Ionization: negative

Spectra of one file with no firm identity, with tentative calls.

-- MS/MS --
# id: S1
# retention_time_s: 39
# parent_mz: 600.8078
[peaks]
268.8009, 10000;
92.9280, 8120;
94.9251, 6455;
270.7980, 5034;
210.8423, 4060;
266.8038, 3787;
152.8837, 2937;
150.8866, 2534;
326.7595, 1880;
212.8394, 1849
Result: Reads as inorganic or metal-containing ion. (p = 0.65)

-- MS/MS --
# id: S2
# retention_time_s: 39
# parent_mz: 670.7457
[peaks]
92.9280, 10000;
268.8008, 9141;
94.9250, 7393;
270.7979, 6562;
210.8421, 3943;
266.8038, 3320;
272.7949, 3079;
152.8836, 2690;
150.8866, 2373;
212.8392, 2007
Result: Reads as inorganic or metal-containing ion. (p = 0.65)

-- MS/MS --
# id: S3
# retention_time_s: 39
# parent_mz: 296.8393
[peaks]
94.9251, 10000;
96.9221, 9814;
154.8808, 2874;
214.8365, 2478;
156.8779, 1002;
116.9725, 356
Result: Reads as inorganic or metal-containing ion. (p = 0.65)

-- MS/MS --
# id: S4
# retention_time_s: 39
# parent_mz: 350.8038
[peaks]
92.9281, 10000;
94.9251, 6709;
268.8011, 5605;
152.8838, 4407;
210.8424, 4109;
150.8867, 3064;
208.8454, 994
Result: Reads as inorganic or metal-containing ion. (p = 0.80)

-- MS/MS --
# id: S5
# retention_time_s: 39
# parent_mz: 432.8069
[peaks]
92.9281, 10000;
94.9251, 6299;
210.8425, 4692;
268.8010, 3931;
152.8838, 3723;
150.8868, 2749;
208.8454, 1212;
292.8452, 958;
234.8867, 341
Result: Reads as inorganic or metal-containing ion. (p = 0.80)

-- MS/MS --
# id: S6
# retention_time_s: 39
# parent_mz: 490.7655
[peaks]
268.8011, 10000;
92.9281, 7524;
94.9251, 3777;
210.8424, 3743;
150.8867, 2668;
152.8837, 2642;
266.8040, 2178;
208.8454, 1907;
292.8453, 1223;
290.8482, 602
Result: Reads as inorganic or metal-containing ion. (p = 0.80)

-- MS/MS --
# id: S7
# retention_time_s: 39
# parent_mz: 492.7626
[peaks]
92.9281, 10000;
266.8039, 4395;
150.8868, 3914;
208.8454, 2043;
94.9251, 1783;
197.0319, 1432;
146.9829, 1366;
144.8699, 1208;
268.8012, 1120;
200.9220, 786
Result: Reads as inorganic or metal-containing ion. (p = 0.65)

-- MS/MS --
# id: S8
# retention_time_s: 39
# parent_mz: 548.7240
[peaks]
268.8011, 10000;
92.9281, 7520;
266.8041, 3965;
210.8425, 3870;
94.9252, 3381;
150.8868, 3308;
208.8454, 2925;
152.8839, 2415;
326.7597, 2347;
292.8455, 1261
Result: Reads as inorganic or metal-containing ion. (p = 0.65)

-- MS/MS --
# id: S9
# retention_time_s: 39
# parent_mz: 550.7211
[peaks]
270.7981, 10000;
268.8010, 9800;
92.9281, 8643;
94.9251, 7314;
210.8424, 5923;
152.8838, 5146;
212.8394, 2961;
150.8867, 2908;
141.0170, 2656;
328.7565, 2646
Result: Reads as inorganic or metal-containing ion. (p = 0.65)

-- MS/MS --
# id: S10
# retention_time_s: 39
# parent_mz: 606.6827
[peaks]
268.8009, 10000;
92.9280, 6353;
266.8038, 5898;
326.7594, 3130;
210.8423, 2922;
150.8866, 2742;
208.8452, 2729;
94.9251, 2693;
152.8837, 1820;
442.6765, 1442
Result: Reads as inorganic or metal-containing ion. (p = 0.80)

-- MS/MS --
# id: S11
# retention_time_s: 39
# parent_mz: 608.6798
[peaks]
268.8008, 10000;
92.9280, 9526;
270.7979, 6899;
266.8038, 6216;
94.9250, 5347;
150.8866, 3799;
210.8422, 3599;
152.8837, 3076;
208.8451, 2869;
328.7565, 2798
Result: Reads as inorganic or metal-containing ion. (p = 0.80)

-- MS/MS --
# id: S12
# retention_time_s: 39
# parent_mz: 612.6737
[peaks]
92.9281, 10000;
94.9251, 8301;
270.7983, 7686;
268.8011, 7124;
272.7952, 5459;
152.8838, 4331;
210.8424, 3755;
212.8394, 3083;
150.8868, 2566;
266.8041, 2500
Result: Reads as inorganic or metal-containing ion. (p = 0.65)

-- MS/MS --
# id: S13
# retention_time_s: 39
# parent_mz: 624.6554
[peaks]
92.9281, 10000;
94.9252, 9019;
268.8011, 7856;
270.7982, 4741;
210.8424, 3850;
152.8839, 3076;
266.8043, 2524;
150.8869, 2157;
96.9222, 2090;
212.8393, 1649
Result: Reads as inorganic or metal-containing ion. (p = 0.65)

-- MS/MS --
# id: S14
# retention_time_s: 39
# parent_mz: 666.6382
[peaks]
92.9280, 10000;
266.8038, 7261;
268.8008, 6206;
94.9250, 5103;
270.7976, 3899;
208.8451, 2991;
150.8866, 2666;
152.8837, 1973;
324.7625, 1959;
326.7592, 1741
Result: Reads as inorganic or metal-containing ion. (p = 0.65)

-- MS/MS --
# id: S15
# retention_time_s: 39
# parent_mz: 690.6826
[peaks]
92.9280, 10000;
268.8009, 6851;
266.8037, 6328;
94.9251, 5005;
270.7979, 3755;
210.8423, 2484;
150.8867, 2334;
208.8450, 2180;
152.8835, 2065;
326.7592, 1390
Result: Reads as inorganic or metal-containing ion. (p = 0.65)

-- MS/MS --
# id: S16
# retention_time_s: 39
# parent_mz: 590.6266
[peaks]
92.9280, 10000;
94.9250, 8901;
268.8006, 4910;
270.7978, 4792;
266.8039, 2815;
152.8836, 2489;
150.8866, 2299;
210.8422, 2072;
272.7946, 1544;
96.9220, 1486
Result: Reads as inorganic or metal-containing ion. (p = 0.65)

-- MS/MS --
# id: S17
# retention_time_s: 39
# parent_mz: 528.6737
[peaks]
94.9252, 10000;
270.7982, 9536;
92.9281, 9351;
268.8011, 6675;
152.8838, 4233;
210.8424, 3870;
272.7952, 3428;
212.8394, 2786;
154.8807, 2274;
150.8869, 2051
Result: Reads as inorganic or metal-containing ion. (p = 0.65)

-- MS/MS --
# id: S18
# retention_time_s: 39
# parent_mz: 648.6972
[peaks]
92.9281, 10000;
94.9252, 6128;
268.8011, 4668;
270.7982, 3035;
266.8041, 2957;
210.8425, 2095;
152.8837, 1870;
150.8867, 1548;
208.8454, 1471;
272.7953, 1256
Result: Reads as inorganic or metal-containing ion. (p = 0.65)

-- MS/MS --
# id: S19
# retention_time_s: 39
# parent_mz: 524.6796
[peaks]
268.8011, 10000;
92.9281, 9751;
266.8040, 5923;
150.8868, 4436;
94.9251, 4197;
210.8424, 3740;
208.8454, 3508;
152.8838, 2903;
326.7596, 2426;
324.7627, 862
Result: Reads as inorganic or metal-containing ion. (p = 0.80)

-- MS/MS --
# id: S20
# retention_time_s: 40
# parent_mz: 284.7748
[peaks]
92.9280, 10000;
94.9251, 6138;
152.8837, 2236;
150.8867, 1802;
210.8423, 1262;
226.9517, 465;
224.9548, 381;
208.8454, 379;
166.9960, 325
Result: Reads as inorganic or metal-containing ion. (p = 0.80)

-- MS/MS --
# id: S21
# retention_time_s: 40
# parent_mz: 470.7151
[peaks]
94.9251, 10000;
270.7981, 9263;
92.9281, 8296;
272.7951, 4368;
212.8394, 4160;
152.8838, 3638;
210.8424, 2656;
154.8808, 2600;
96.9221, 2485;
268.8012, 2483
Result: Reads as inorganic or metal-containing ion. (p = 0.65)

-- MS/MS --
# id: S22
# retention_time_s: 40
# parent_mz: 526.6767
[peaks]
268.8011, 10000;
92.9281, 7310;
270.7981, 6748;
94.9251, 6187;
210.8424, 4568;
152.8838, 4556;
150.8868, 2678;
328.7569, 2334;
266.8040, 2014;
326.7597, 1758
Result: Reads as inorganic or metal-containing ion. (p = 0.65)

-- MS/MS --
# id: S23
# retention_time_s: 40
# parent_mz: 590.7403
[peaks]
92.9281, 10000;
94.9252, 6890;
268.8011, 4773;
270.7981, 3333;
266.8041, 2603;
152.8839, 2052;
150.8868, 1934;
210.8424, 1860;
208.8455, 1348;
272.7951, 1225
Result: Reads as inorganic or metal-containing ion. (p = 0.65)

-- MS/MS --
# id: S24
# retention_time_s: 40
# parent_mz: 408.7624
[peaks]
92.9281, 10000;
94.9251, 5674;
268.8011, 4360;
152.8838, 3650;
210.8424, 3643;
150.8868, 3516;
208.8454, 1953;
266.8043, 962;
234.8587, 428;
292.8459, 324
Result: Reads as inorganic or metal-containing ion. (p = 0.80)

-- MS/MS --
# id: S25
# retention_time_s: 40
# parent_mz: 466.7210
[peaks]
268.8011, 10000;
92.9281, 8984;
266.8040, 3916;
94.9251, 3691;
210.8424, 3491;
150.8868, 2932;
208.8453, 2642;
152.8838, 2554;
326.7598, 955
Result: Reads as inorganic or metal-containing ion. (p = 0.80)

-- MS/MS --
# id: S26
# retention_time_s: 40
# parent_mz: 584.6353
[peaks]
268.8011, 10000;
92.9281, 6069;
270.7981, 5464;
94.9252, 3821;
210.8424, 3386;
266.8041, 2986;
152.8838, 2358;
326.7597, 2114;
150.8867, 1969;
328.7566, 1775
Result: Reads as inorganic or metal-containing ion. (p = 0.80)

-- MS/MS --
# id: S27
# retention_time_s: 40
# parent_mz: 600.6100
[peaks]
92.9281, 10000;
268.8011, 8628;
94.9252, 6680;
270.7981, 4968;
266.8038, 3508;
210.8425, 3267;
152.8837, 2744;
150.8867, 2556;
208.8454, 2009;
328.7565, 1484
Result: Reads as inorganic or metal-containing ion. (p = 0.80)

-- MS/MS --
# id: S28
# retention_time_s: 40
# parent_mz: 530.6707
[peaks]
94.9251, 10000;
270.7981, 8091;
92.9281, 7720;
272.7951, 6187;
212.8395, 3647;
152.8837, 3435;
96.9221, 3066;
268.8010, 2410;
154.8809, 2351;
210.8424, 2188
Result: Reads as inorganic or metal-containing ion. (p = 0.65)

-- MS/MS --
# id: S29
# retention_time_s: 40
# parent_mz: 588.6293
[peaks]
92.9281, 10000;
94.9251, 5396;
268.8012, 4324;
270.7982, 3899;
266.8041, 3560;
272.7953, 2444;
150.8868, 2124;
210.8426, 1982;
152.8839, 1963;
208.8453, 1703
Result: Reads as inorganic or metal-containing ion. (p = 0.65)

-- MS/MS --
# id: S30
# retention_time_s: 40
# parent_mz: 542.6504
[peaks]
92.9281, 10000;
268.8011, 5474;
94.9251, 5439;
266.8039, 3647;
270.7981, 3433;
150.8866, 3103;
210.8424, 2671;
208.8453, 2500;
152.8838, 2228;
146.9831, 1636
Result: Reads as inorganic or metal-containing ion. (p = 0.65)

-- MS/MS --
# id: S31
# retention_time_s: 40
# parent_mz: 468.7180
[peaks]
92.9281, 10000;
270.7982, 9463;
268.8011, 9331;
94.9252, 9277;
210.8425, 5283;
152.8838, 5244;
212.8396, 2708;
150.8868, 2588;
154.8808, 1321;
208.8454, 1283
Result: Reads as inorganic or metal-containing ion. (p = 0.65)

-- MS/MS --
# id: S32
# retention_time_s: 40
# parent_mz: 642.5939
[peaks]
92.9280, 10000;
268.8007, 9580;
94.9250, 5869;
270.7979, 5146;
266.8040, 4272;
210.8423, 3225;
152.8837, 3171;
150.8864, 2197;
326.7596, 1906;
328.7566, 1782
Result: Reads as inorganic or metal-containing ion. (p = 0.65)

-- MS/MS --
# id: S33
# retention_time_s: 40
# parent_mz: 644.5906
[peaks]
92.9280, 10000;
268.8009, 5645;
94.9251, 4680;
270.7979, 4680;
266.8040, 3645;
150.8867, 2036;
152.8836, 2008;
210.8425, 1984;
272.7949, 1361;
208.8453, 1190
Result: Reads as inorganic or metal-containing ion. (p = 0.65)

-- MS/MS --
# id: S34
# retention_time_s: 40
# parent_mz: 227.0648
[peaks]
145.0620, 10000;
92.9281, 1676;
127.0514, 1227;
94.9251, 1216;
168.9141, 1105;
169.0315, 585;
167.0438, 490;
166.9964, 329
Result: No confident match or formula.
